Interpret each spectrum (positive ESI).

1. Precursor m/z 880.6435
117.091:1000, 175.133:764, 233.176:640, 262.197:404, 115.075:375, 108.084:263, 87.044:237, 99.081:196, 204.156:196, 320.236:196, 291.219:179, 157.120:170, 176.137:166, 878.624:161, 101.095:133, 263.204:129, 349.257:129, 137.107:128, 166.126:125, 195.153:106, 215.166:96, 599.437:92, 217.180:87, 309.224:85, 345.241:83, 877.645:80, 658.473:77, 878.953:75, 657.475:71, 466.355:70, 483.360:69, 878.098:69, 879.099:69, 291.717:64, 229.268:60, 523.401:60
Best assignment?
Fragments with one fitting formula: 137.107 C8H13N2+, 117.091 C6H13O2+, 99.081 C6H11O+, 87.044 C4H7O2+. Elutes at 9.3 min.

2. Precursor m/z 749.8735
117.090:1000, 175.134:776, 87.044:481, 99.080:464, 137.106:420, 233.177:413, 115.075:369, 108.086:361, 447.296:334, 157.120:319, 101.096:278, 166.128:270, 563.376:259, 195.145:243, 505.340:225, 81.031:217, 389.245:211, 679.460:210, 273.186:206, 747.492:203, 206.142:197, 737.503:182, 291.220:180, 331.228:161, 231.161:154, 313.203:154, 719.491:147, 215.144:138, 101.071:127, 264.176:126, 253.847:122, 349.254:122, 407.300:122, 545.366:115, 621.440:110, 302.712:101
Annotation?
Fragments with one fitting formula: 137.106 C8H13N2+, 115.075 C6H11O2+, 101.096 C6H13O+, 101.071 C4H9N2O+, 87.044 C4H7O2+. Elutes at 9.3 min.

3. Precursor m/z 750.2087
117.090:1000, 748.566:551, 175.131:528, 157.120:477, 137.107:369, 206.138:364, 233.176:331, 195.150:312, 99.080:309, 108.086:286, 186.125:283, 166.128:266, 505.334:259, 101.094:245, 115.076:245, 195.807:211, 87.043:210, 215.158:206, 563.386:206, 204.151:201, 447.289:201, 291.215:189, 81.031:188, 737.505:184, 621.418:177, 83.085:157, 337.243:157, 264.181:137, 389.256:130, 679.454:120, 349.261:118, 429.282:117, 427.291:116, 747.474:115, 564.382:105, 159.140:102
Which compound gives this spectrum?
Fragments with one fitting formula: 137.107 C8H13N2+, 115.076 C6H11O2+, 87.043 C4H7O2+, 83.085 C6H11+. Elutes at 9.3 min.

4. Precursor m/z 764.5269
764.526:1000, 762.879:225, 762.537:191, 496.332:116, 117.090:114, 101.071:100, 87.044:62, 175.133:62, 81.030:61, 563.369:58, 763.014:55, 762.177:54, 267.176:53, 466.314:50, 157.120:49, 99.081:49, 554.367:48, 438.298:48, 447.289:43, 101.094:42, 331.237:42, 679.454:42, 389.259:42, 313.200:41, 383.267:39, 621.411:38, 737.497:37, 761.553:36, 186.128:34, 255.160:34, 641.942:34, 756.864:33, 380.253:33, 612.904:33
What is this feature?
Best ion formula, uncertain: C43H75NO8P+. A better scan would help confirm this. Elutes at 9.2 min.

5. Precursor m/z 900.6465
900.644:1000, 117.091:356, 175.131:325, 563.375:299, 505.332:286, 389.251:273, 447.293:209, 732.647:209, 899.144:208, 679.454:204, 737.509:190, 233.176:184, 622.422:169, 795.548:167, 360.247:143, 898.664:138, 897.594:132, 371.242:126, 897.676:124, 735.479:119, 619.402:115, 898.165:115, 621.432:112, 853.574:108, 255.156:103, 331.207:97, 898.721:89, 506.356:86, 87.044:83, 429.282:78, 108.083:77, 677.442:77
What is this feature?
Fragments with one fitting formula: 117.091 C6H13O2+, 87.044 C4H7O2+. Elutes at 9.3 min.

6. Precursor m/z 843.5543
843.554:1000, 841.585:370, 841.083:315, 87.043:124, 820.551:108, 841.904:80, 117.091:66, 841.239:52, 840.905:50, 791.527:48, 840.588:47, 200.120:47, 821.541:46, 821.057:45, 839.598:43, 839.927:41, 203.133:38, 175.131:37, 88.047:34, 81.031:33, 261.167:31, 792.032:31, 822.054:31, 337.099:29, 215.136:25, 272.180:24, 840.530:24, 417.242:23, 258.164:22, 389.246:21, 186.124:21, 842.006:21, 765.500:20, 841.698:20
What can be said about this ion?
Fragments with one fitting formula: 117.091 C6H13O2+, 87.043 C4H7O2+. Elutes at 9.2 min.

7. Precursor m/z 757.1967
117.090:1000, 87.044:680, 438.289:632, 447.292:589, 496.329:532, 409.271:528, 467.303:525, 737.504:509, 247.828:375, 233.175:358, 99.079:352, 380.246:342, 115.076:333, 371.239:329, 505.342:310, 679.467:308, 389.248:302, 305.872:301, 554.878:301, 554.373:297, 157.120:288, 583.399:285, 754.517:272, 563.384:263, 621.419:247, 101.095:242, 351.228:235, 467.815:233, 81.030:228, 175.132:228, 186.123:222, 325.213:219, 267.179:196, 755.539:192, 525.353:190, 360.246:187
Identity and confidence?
Fragments with one fitting formula: 115.076 C6H11O2+, 87.044 C4H7O2+. Elutes at 9.2 min.

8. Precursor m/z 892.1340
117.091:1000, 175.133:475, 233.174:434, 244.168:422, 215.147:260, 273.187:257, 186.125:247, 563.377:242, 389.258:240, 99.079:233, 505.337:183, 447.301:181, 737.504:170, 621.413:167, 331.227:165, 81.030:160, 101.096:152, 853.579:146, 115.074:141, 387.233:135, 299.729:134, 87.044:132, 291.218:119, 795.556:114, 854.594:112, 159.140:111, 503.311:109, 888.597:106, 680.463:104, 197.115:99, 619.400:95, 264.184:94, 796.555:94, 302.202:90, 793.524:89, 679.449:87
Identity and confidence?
Fragments with one fitting formula: 117.091 C6H13O2+, 87.044 C4H7O2+. Elutes at 9.3 min.

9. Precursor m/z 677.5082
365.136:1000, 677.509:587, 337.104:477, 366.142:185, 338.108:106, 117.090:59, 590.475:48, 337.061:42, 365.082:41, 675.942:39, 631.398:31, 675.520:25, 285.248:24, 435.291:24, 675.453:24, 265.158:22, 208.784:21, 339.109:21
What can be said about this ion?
Best ion formula, uncertain: C37H70N2NaO7+. Elutes at 9.4 min.

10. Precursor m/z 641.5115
294.245:1000, 106.049:616 (C3H8NO3+), 237.220:593 (C16H29O+), 641.506:561 (precursor), 145.059:558 (C5H9N2O3+), 623.492:531, 312.255:436 (C21H32N2+•), 330.263:436 (C18H36NO4+), 399.282:417, 381.279:403, 266.247:357 (C17H32NO+), 325.199:318 (C18H29O5+), 294.190:262 (C13H28NO6+), 295.244:256, 400.292:220, 337.104:213, 536.466:213 (C33H62NO4+ (loss of C3H7NO3)), 413.300:167 (C22H41N2O5+), 326.199:154 (C20H26N2O2+•), 617.901:148, 313.259:141, 364.266:141, 267.730:134, 151.110:121, 195.105:121 (C14H13N+•), 238.220:121, 145.082:115, 279.216:115 (C14H31O5+), 345.082:111, 143.042:108, 295.212:108 (C14H31O6+), 624.511:108, 219.211:105 (C16H27+), 295.187:105 (C12H27N2O6+), 561.517:105, 638.603:105
What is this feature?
Composition C36H69N2O7+; not identified further. Elutes at 9.2 min.

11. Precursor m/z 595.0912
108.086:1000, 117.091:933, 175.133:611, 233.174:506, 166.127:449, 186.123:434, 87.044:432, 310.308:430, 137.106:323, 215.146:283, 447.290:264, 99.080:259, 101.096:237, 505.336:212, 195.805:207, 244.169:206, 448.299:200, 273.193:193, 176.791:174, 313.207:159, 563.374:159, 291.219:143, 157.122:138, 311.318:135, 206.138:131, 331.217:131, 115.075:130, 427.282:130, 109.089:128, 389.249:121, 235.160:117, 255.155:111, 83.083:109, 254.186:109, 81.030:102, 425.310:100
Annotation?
Fragments with one fitting formula: 117.091 C6H13O2+, 87.044 C4H7O2+. Elutes at 9.4 min.

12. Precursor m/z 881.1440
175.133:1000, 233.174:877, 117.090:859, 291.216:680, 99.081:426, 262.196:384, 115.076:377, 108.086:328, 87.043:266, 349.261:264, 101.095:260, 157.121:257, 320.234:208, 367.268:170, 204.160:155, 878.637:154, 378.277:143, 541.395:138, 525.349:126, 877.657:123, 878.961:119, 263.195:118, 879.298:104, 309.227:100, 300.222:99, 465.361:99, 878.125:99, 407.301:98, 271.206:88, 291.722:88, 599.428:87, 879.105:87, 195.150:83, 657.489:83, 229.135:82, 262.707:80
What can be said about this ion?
Fragments with one fitting formula: 99.081 C6H11O+, 87.043 C4H7O2+. Elutes at 9.3 min.

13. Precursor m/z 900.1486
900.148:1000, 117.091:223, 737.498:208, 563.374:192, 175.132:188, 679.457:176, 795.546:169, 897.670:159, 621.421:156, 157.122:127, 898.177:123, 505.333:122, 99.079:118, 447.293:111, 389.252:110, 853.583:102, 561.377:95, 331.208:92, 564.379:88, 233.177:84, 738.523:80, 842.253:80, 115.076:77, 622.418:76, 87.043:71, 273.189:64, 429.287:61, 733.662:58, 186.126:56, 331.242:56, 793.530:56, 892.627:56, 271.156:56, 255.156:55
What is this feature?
Fragments with one fitting formula: 157.122 C9H17O2+, 117.091 C6H13O2+, 115.076 C6H11O2+, 87.043 C4H7O2+. Elutes at 9.3 min.

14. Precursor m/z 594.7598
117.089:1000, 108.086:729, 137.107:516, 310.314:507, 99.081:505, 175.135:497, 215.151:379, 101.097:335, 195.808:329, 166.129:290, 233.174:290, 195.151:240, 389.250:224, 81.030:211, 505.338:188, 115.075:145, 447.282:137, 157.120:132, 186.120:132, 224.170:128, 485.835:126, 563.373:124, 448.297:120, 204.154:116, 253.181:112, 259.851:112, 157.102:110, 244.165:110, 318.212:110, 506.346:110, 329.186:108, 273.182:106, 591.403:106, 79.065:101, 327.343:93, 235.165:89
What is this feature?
Fragments with one fitting formula: 137.107 C8H13N2+, 101.097 C6H13O+, 99.081 C6H11O+. Elutes at 9.3 min.

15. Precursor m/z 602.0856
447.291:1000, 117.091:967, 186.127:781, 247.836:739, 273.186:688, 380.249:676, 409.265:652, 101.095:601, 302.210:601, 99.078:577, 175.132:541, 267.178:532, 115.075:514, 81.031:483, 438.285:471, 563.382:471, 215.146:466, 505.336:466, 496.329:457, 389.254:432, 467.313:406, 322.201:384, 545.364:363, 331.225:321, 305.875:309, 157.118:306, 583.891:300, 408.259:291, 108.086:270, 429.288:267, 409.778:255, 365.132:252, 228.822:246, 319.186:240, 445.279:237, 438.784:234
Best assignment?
Fragments with one fitting formula: 117.091 C6H13O2+, 115.075 C6H11O2+. Elutes at 9.4 min.

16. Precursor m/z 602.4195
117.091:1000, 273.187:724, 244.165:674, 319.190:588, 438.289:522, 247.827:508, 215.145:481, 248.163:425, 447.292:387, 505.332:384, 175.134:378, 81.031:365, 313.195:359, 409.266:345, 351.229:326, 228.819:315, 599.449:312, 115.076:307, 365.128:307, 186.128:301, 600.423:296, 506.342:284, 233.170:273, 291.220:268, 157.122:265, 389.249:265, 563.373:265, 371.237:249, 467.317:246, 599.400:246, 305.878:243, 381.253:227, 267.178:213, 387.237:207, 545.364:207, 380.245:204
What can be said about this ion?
Fragments with one fitting formula: 117.091 C6H13O2+, 115.076 C6H11O2+. Elutes at 9.3 min.

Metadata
Sample origin: Homo sapiens
MS platform: maXis
Material: feces
Study: Danone fermentation study
Tags: fecal, fermentation, fermented foods
MassIVE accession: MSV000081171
